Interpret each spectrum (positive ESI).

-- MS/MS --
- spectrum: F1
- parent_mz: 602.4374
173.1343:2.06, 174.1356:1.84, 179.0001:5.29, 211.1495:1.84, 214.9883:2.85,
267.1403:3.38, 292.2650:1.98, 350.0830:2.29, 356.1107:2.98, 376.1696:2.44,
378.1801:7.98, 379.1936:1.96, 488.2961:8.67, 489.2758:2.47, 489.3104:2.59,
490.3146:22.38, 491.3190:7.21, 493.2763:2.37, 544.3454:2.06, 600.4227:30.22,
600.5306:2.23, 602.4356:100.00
Tentative composition C34H61NNaO6+. This scan alone may not settle the call. Elutes at 532 s.

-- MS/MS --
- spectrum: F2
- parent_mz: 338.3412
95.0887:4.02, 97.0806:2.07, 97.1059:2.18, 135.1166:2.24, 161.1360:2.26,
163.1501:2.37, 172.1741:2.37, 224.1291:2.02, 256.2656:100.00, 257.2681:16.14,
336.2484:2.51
The ion is C22H44NO+. This scan alone may not settle the call. Elutes at 538 s.

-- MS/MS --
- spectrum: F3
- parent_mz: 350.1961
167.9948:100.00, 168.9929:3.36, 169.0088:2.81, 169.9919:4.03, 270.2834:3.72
C20H32NS2+; most likely C20H31NS2 as [M+H]+. No structure assigned. This scan alone may not settle the call. Elutes at 539 s.
Ranked candidates for C20H31NS2 [M+H]+: CCCCCCCCCCCCCSc1nc2ccccc2s1 (in silico), p=0.12; other, p=0.88
Assigned peaks: 167.9948 C7H6NS2+

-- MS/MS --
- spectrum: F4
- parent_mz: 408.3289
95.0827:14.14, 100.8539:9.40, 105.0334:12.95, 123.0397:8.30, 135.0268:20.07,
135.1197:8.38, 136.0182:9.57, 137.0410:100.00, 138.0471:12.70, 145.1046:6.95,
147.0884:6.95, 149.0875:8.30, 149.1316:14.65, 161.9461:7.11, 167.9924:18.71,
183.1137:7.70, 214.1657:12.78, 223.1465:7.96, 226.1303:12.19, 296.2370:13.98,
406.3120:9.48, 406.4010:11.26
No annotation. Elutes at 542 s.

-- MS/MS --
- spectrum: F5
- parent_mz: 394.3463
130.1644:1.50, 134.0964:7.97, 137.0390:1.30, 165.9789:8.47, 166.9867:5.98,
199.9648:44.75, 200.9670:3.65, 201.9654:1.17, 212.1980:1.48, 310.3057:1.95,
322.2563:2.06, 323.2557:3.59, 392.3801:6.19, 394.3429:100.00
Tentative composition C28H44N+. This scan alone may not settle the call. Elutes at 543 s.

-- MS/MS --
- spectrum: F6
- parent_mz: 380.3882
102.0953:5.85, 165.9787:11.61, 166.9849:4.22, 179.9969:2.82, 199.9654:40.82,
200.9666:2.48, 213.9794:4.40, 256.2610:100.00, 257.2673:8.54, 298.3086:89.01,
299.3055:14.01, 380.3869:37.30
The ion is C25H50NO+. This scan alone may not settle the call. Elutes at 545 s.

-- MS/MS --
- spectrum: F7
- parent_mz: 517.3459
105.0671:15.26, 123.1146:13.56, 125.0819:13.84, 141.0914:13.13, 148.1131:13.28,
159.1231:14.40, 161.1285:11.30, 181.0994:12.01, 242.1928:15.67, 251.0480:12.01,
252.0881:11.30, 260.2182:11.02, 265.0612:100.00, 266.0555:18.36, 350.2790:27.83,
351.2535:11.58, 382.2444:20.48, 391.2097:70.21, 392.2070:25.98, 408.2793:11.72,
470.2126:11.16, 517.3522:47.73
Tentative composition C31H50O4P+. This scan alone may not settle the call. Elutes at 545 s.

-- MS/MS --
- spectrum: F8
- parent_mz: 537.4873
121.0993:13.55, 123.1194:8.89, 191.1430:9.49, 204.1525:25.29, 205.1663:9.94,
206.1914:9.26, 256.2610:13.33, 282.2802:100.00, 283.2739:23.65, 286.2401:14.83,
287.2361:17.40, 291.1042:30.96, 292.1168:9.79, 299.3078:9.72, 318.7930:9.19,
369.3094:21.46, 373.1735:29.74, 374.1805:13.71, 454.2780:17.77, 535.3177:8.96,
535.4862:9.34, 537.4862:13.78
Tentative composition C34H65O4+. Another ion of the same compound would help confirm this. Much of the strong signal is not assigned to this ion. Elutes at 548 s.

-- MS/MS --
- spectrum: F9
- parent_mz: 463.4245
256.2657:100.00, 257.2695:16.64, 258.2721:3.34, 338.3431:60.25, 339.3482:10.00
Tentative composition C29H55N2O2+. Elutes at 548 s.

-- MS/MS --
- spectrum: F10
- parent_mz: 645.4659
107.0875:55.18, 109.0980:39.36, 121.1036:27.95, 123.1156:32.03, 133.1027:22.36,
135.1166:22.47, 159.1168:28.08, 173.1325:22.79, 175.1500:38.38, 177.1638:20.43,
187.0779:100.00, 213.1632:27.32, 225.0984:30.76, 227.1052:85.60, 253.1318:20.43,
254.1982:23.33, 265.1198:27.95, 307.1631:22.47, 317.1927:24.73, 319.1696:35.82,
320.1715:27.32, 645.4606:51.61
Fragments with one fitting formula: 173.1325 C13H17+, 159.1168 C12H15+, 135.1166 C10H15+. Elutes at 548 s.

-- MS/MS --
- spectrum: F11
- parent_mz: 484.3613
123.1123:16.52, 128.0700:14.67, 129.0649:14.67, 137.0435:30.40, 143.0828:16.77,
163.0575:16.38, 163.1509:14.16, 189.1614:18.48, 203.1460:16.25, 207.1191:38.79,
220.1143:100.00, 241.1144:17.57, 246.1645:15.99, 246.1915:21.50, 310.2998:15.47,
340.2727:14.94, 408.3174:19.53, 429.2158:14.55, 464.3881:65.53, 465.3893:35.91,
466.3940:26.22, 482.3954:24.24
No confident match or formula. Elutes at 550 s.

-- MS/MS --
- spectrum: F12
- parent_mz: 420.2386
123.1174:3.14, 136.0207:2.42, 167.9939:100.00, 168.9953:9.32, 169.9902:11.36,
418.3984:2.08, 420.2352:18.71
C24H38NOS2+; most likely C24H37NOS2 as [M+H]+. No structure assigned. Elutes at 552 s.
Ranked candidates for C24H37NOS2 [M+H]+: CCCCCCCCCCCCCCCCC(=O)Sc1nc2ccccc2s1 (in silico), p=0.20; other, p=0.80
Assigned peaks: 420.2352 C24H38NOS2+ (precursor); 167.9939 C7H6NS2+

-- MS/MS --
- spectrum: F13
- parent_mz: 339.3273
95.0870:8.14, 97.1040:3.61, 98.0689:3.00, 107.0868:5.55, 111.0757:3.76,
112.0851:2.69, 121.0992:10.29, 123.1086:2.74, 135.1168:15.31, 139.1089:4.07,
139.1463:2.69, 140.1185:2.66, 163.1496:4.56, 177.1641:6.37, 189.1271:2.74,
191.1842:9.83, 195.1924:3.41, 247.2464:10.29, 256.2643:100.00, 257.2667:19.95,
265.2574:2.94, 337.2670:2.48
Tentative composition C22H43O2+. This scan alone may not settle the call. Much of the strong signal is not assigned to this ion. Elutes at 556 s.

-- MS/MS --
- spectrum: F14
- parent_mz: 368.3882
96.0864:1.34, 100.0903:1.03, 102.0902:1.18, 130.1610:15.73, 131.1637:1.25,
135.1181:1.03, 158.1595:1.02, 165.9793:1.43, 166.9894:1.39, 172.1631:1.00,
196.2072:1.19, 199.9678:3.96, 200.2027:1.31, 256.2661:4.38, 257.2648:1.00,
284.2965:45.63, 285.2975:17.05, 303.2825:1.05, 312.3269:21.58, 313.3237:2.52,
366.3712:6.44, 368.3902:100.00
C24H50NO+; most likely C24H49NO as [M+H]+. No structure assigned. This scan alone may not settle the call. Elutes at 561 s.
Ranked candidates for C24H49NO [M+H]+: N-hexyloctadecanamide, CCCCCCCCCCCCCCCCCC(=O)NCCCCCC, p=0.31; amylamine-C19:0, CCCCCCCCCCCCCCCCCCC(=O)NCCCCC, p=0.05; N-dodecyldodecanamide, CCCCCCCCCCCCNC(=O)CCCCCCCCCCC, p=0.04; N-(3,3-dimethylbutyl)octadecanamide, CCCCCCCCCCCCCCCCCC(=O)NCCC(C)(C)C, p=0.03; other, p=0.57
Assigned peaks: 368.3902 C24H50NO+ (precursor); 312.3269 C20H42NO+ (loss of C4H8); 284.2965 C18H38NO+ (loss of C6H12)

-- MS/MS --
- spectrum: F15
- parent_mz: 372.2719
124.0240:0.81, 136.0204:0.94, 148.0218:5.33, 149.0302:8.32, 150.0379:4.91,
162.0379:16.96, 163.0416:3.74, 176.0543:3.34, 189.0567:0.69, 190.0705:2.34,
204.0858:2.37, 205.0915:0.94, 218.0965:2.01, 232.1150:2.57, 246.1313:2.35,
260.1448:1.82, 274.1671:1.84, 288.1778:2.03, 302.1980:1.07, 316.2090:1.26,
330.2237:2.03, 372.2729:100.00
[M+H]+ of C24H37NS; probably 2-[(Z)-heptadec-8-enyl]-1,3-benzothiazole, CCCCCCCCC=CCCCCCCCc1nc2ccccc2s1 or a near isomer. Elutes at 564 s.
Ranked candidates for C24H37NS [M+H]+: 2-[(Z)-heptadec-8-enyl]-1,3-benzothiazole, CCCCCCCCC=CCCCCCCCc1nc2ccccc2s1, p=0.75; other, p=0.25
Assigned peaks: 372.2729 C24H38NS+ (precursor); 330.2237 C21H32NS+ (loss of C3H6); 316.2090 C20H30NS+ (loss of C4H8); 288.1778 C18H26NS+ (loss of C6H12); 260.1448 C16H22NS+; 246.1313 C15H20NS+; 232.1150 C14H18NS+; 204.0858 C12H14NS+; 162.0379 C9H8NS+; 150.0379 C8H8NS+; 148.0218 C8H6NS+; 136.0204 C7H6NS+

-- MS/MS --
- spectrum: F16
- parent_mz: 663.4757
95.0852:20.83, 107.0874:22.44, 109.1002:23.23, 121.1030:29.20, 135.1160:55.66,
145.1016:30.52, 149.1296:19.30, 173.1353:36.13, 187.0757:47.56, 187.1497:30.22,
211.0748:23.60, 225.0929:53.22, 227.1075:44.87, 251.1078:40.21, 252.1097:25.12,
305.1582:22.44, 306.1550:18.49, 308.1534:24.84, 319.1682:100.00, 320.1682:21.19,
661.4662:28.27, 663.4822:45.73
Fragments with one fitting formula: 145.1016 C11H13+, 95.0852 C7H11+. Elutes at 565 s.

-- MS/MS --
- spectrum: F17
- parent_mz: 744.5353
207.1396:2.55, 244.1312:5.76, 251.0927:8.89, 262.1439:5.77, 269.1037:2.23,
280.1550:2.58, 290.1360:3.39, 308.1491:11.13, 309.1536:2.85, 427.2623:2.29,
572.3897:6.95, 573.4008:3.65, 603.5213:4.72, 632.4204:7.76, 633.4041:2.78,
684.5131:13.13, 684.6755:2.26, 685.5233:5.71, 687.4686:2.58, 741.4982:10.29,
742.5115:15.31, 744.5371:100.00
Neutral losses: C2H4O2 to 684.5131. Elutes at 566 s.

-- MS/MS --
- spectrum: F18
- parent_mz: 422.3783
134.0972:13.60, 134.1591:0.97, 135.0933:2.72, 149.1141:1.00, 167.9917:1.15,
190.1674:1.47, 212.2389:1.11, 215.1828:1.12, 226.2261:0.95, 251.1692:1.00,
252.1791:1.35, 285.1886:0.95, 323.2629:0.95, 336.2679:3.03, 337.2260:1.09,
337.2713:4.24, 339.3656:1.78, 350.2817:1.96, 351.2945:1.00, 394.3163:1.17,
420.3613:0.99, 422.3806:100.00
Tentative composition C30H48N+. Class: Benzene and substituted derivatives. Elutes at 571 s.
Assigned peaks: 422.3806 C30H48N+ (precursor); 350.2817 C25H36N+ (loss of C5H12); 336.2679 C24H34N+ (loss of C6H14); 212.2389 C14H30N+; 134.0972 C9H12N+

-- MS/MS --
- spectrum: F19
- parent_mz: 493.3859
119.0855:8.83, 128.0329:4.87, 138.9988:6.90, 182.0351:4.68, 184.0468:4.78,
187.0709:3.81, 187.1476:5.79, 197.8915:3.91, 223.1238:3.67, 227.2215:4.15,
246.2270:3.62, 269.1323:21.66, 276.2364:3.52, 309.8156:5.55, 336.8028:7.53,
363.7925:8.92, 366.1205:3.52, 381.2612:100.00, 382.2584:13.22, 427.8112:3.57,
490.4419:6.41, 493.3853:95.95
C28H54NaO5+; most likely C28H54O5 as [M+Na]+. No structure assigned. This scan alone may not settle the call. Elutes at 572 s.
Ranked candidates for C28H54O5 [M+Na]+: 2-ethylhexyl 6-[6-(2-ethylhexoxy)-6-oxohexoxy]hexanoate, CCCCC(CC)COC(=O)CCCCCOCCCCCC(=O)OCC(CC)CCCC, p=0.17; other, p=0.83
Assigned peaks: 493.3853 C28H54NaO5+ (precursor); 381.2612 C20H38NaO5+; 187.1476 C14H19+; 138.9988 C4H4NaO4+; 119.0855 C9H11+

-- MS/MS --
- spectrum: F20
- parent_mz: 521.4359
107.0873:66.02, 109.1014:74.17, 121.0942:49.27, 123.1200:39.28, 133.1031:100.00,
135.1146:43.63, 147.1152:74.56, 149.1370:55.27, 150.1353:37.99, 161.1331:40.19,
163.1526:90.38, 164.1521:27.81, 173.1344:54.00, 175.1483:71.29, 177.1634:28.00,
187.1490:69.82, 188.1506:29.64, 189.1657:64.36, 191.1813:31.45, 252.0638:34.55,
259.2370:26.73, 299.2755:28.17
Fragments with one fitting formula: 161.1331 C12H17+, 109.1014 C8H13+. Elutes at 575 s.

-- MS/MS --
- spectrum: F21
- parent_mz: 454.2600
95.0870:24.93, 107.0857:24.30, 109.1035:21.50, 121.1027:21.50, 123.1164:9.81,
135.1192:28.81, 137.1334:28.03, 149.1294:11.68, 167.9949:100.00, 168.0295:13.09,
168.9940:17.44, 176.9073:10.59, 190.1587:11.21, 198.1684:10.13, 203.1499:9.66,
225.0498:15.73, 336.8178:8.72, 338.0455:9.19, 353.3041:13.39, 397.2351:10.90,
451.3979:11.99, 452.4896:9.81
Fragments with one fitting formula: 137.1334 C10H17+, 107.0857 C8H11+. Elutes at 575 s.

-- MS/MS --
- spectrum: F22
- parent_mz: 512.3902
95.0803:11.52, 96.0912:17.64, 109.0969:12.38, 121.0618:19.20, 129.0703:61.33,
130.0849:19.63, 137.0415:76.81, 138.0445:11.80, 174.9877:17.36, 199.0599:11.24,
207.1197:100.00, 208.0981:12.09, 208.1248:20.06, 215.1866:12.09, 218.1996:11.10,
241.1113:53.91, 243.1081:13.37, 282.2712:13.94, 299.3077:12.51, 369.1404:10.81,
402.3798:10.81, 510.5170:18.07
Fragments with one fitting formula: 129.0703 C10H9+. Elutes at 576 s.

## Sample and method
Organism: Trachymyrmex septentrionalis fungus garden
Instrument: maXis
Preparation in this study: Fungus gardens extracted with dichloromethane:methanol 2:1; UltiMate 3000 UPLC, Kinetex C18 1.7 um 50x2.1 mm column, maXis Q-TOF, ESI positive.
Sample: method: reverse phase C18, ESI positive, maXis Q-TOF; extract: dichloromethane-methanol 2:1; material: fungus garden; latitude and longitude as deposited: 33.01 N, 81.90 W
Data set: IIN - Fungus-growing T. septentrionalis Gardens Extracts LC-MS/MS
